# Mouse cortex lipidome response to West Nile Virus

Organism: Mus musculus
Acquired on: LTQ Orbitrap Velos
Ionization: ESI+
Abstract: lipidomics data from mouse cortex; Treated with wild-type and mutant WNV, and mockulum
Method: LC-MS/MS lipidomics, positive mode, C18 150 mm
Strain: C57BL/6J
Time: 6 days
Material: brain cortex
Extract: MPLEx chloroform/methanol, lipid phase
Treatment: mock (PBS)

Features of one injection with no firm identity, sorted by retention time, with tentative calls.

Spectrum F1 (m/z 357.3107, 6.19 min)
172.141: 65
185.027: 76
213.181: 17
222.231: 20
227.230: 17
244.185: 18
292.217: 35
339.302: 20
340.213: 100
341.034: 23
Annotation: Best ion formula, uncertain: C20H41N2O3+. This scan alone may not settle the call. Some main peaks are unassigned, so the spectrum may be mixed.

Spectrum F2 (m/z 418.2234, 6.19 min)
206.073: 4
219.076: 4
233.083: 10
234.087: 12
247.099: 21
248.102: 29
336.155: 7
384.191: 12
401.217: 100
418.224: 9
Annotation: Best ion formula, uncertain: C23H33ClN3O2+. This scan alone may not settle the call. Some main peaks are unassigned, so the spectrum may be mixed.

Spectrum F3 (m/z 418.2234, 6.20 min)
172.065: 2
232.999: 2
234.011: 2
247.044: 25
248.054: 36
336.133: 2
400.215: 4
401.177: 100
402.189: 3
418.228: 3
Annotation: Best ion formula, uncertain: C23H33ClN3O2+. This scan alone may not settle the call. Some main peaks are unassigned, so the spectrum may be mixed.

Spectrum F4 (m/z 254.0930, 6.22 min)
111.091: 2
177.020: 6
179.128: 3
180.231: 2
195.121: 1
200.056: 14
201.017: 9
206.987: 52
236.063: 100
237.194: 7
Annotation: The ion is C13H17ClNO2+. This scan alone may not settle the call. Some main peaks are unassigned, so the spectrum may be mixed.

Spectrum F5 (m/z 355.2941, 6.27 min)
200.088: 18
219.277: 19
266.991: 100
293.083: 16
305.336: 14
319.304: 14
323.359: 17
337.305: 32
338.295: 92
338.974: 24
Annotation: Best ion formula, uncertain: C20H39N2O3+. This scan alone may not settle the call.

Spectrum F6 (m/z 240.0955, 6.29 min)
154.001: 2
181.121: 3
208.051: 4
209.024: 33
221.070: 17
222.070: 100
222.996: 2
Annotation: Best ion formula, uncertain: C13H17ClNO+. The selected precursor is its M+2 isotope peak.

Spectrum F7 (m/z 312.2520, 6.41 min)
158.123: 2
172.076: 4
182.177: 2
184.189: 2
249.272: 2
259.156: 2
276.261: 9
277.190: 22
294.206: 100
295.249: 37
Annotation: The ion is C18H34NO3+. This scan alone may not settle the call. Some main peaks are unassigned, so the spectrum may be mixed.

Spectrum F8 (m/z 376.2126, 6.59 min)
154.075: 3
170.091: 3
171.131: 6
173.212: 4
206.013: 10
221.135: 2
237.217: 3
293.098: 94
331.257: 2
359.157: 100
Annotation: Best ion formula, uncertain: C21H31ClN3O+. This scan alone may not settle the call. Some main peaks are unassigned, so the spectrum may be mixed.
